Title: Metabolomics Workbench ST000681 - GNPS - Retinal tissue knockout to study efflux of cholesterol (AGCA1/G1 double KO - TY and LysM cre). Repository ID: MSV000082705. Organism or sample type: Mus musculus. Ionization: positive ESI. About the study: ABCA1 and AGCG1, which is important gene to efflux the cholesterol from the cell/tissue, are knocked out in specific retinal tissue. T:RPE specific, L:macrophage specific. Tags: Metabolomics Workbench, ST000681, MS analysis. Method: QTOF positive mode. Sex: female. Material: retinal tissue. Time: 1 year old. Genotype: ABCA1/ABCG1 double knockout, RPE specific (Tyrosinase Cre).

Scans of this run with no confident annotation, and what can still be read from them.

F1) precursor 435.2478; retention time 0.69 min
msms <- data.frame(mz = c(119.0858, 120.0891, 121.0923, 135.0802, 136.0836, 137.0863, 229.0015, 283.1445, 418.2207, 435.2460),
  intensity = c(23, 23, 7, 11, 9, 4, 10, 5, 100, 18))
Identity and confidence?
Mass differences fit NH3 to 418.2207. Tentative formulas, best first: C21H36N2NaO6+ (77% of fragment height). If right, neutral C21H36N2O6, [M+Na]+. Assuming C21H36N2NaO6+: peaks explained: 418.2207 C21H33NNaO6+, 135.0802 C9H11O+, 119.0858 C9H11+.

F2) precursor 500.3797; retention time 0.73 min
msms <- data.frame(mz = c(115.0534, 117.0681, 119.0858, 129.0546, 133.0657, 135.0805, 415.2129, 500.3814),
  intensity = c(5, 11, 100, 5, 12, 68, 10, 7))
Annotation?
Fragments with one fitting formula: 135.0805 C9H11O+, 119.0858 C9H11+.

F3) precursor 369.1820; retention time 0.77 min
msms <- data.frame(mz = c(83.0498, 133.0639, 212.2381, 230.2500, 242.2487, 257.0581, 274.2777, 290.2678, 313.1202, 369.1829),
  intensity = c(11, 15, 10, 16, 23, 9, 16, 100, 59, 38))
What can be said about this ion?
Best ion formula, uncertain: C21H25N2O4+. This scan alone may not settle the call. Some main peaks are unassigned, so the spectrum may be mixed.

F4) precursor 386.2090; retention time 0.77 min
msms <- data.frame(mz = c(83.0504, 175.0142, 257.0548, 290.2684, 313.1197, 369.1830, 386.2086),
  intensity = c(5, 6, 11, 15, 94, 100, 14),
  annotation = c(NA, NA, NA, NA, "C15H22O5P+ (C4H11N lost)", "C19H30O5P+ (NH3 lost)", "precursor"))
Which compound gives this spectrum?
Best ion formula, uncertain: C19H33NO5P+. Confidence 0.57.

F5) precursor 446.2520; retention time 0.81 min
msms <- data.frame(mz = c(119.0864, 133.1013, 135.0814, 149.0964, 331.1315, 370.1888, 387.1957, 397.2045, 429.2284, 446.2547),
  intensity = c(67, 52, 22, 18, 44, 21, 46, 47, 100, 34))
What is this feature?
Fragments with one fitting formula: 149.0964 C10H13O+, 133.1013 C10H13+.

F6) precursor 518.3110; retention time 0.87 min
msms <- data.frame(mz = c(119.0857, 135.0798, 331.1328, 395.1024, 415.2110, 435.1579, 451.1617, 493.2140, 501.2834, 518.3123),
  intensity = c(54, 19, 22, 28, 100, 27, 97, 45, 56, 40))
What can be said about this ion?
Mass differences fit NH3 to 501.2834. Fragments with one fitting formula: 119.0857 C9H11+.

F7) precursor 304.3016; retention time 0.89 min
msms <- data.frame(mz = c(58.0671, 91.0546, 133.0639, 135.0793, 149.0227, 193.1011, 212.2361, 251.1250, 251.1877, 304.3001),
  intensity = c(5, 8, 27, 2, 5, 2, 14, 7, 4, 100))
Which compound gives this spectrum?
Best ion formula, uncertain: C21H38N+.

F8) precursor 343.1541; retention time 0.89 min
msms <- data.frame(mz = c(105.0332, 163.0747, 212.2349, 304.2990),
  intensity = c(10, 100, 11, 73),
  annotation = c("C7H5O+", "C10H11O2+", NA, NA))
Annotation?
Tentatively Di(propylene glycol) dibenzoate, CC(COCC(C)OC(=O)c1ccccc1)OC(=O)c1ccccc1 (C20H22O5, [M+H]+). This scan alone may not settle the call. Confidence 0.63.
Candidates for C20H22O5 [M+H]+, with the chance of each: Di(propylene glycol) dibenzoate, CC(COCC(C)OC(=O)c1ccccc1)OC(=O)c1ccccc1 63% | 2-(2-benzoyloxypropoxy)propyl benzoate, CC(COC(=O)c1ccccc1)OCC(C)OC(=O)c1ccccc1 4% | none of these 33%

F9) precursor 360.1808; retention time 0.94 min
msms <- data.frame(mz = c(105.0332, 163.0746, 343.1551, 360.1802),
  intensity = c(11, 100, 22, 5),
  annotation = c("C7H5O+", "C10H11O2+", "C20H23O5+ (NH3 lost)", "precursor"))
Identity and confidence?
Tentatively Di(propylene glycol) dibenzoate, CC(COCC(C)OC(=O)c1ccccc1)OC(=O)c1ccccc1 or a related isomer (C20H22O5, [M+NH4]+). Confidence 0.58.
Candidates for C20H22O5 [M+NH4]+, with the chance of each: Di(propylene glycol) dibenzoate, CC(COCC(C)OC(=O)c1ccccc1)OC(=O)c1ccccc1 40% | 3-(3-benzoyloxypropoxy)propyl benzoate, O=C(OCCCOCCCOC(=O)c1ccccc1)c1ccccc1 8% | 2-(2-benzoyloxypropoxy)propyl benzoate, CC(COC(=O)c1ccccc1)OCC(C)OC(=O)c1ccccc1 4% | 2-(1-benzoyloxypropan-2-yloxy)propyl benzoate, CC(COC(=O)c1ccccc1)OC(C)COC(=O)c1ccccc1 3% | none of these 45%

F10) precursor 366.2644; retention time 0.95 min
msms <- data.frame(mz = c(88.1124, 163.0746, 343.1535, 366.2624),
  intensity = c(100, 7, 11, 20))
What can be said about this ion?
Tentative formulas, best first: C21H36NO4+ (59% of fragment height). Assuming C21H36NO4+: main product ions: 163.0746 C10H11O2+, 88.1124 C5H14N+.

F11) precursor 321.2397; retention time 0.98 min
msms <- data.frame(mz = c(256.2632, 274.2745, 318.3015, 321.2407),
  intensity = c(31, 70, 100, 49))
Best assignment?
Best ion formula, uncertain: C18H34NaO3+. Another ion of the same compound would help confirm this. Some main peaks are unassigned, so the spectrum may be mixed.

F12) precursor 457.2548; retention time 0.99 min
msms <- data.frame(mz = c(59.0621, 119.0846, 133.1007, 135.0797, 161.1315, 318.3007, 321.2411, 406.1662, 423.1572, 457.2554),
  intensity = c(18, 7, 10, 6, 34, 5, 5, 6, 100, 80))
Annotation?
Fragments with one fitting formula: 161.1315 C12H17+, 133.1007 C10H13+, 119.0846 C9H11+.

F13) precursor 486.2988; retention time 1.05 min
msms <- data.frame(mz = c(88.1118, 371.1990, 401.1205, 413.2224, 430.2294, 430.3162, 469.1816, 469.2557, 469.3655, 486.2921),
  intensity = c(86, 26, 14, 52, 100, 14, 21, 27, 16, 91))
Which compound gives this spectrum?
Fragments with one fitting formula: 88.1118 C5H14N+.

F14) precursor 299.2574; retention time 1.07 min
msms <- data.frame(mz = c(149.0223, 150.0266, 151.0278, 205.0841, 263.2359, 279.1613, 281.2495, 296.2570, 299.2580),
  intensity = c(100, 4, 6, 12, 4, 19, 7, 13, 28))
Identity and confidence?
Composition C18H35O3+; not identified further. This scan alone may not settle the call.

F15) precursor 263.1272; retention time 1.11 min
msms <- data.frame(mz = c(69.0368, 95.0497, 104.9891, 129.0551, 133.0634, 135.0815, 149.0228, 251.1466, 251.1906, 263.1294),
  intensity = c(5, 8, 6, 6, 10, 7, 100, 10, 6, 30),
  annotation = c(NA, "C6H7O+", NA, "C6H9O3+", NA, NA, "C8H5O3+", NA, NA, "precursor"))
What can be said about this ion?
Best ion formula, uncertain: C15H19O4+. This scan alone may not settle the call. Confidence 0.89.
Candidates for C15H18O4 [M+H]+, with the chance of each: C=C1C(=O)OCC1CC(=O)C(C)=CC(=O)C=C(C)C 11% | CC(C=O)=CC(=O)CC1(C)CCC(c2ccoc2)O1 3% | none of these 86%

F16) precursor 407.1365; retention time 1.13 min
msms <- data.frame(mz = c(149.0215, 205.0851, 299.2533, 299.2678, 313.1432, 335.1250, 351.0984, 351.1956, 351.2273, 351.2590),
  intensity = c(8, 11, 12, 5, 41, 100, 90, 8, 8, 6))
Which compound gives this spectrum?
Tentative formulas, best first: C21H19N4O5+ (52% of fragment height).

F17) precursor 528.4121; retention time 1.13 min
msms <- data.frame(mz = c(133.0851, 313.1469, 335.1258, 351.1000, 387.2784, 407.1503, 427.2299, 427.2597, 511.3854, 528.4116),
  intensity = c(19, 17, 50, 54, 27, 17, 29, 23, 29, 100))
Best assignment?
Best ion formula, uncertain: C26H58NO9+. Some main peaks are unassigned, so the spectrum may be mixed.

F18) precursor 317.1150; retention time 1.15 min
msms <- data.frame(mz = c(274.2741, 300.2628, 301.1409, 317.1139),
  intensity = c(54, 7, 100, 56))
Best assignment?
Composition C16H22KO4+; not identified further. This scan alone may not settle the call. Some main peaks are unassigned, so the spectrum may be mixed.

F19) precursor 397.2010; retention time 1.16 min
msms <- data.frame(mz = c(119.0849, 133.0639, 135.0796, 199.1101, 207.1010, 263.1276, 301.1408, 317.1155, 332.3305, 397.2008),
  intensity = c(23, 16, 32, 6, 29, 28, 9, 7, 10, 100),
  annotation = c("C9H11+", "C9H9O+", "C9H11O+", NA, "C12H15O3+", "C15H19O4+", NA, "C21H17O3+ (C3H12O2 lost)", NA, "precursor"))
What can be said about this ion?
Best ion formula, uncertain: C24H29O5+. Confidence 0.58.
Candidates for C24H30O6 [M+H-H2O]+, with the chance of each: Dimethyldibenzylidene sorbitol, Cc1ccc(C2OC3COC(c4ccc(C)c(C)c4)OC3C(C(O)CO)O2)cc1C 10% | Cc1cc(C)cc(C2OC3COC(c4cc(C)cc(C)c4)OC3C(C(O)CO)O2)c1 3% | none of these 87%

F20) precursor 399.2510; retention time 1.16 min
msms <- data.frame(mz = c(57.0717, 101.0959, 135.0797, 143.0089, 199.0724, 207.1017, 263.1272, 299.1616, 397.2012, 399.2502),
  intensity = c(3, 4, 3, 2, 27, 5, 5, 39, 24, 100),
  annotation = c(NA, "C6H13O+", "C9H11O+", NA, "C6H16O5P+", "C12H15O3+", NA, "C12H28O6P+", NA, "precursor"))
Annotation?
Likely Tri(butoxyethyl)phosphate, CCCCOCCOP(=O)(OCCOCCCC)OCCOCCCC or a close isomer (C18H39O7P, [M+H]+). Likely class: Organic phosphoric acids and derivatives. Confidence 0.89.
Candidates for C18H39O7P [M+H]+, with the chance of each: Tri(butoxyethyl)phosphate, CCCCOCCOP(=O)(OCCOCCCC)OCCOCCCC 56% | tris[1-(2-methylpropoxy)ethyl] phosphate, CC(C)COC(C)OP(=O)(OC(C)OCC(C)C)OC(C)OCC(C)C 10% | none of these 34%

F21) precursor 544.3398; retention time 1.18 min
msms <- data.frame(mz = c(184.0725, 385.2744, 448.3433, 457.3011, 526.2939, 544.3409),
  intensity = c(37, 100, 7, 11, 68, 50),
  annotation = c("C5H15NO4P+", "C25H37O3+", "C27H46NO4+ (CH5O3P lost)", NA, NA, "precursor"))
Which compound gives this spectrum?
Probably LPC 20:4, C28H50NO7P, as [M+H]+. Confidence 0.72.

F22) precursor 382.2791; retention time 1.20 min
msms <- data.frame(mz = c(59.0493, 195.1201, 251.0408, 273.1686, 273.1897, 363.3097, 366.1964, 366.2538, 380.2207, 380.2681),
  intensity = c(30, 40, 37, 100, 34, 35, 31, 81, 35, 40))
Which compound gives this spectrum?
Fragments with one fitting formula: 59.0493 C3H7O+.

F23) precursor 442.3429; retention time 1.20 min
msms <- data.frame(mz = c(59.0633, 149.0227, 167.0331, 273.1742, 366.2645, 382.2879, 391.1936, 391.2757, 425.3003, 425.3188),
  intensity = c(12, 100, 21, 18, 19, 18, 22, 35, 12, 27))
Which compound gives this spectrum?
Tentative formulas, best first: C27H44N3O2+ (31% of fragment height).

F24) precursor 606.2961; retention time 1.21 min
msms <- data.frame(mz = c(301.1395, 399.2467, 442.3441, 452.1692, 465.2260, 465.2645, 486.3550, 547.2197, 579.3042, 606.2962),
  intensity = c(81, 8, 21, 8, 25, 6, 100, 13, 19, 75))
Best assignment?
Best ion formula, uncertain: C30H50KNO7P+. Another ion of the same compound would help confirm this.

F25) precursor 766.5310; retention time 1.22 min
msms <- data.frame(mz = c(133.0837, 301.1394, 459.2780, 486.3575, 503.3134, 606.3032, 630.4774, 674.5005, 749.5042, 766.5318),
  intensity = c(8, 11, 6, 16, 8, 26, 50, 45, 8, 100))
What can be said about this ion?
Best ion formula, uncertain: C39H76NO13+. This scan alone may not settle the call.

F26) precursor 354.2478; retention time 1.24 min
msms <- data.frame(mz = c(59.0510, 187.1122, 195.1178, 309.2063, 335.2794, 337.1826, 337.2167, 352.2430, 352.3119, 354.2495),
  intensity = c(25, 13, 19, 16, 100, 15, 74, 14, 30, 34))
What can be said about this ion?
Unassigned.

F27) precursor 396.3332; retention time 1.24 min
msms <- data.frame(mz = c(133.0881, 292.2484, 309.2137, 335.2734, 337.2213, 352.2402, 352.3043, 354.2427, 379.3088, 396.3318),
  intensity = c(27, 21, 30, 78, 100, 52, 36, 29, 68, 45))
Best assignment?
No confident match or formula.

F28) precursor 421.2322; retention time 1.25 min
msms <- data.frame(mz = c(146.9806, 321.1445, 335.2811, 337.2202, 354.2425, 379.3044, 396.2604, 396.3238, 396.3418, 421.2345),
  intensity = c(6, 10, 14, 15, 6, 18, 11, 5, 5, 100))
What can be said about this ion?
Best ion formula, uncertain: C18H39NaO7P+.

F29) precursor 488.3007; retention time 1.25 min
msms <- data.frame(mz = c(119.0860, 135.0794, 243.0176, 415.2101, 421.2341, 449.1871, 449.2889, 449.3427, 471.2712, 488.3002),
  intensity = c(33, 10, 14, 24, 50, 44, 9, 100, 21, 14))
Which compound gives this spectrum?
Mass differences fit NH3 to 471.2712. Fragments with one fitting formula: 119.0860 C9H11+.

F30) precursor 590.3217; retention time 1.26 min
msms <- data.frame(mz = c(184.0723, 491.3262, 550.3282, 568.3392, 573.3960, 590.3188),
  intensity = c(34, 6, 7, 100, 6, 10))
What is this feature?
Best ion formula, uncertain: C30H50NNaO7P+. Some main peaks are unassigned, so the spectrum may be mixed.

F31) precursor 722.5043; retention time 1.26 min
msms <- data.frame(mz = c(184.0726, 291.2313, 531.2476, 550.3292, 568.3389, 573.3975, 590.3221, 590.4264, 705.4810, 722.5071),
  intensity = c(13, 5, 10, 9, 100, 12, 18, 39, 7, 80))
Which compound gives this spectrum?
Best ion formula, uncertain: C37H72NO12+. This scan alone may not settle the call.

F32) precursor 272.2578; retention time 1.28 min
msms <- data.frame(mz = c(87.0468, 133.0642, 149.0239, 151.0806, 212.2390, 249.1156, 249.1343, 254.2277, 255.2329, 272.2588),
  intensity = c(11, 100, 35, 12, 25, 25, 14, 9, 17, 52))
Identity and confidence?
Composition C16H34NO2+; not identified further. This scan alone may not settle the call.

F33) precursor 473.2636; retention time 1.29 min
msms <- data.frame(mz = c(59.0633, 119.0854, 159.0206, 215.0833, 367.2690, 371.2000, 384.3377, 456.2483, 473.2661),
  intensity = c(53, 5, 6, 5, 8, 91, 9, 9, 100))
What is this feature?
Best ion formula, uncertain: C22H43NaO7P+. Another ion of the same compound would help confirm this.

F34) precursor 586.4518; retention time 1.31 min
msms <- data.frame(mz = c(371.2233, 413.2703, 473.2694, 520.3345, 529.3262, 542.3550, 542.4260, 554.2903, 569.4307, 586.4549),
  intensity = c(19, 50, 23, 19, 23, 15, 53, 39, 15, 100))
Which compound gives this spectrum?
Unassigned.
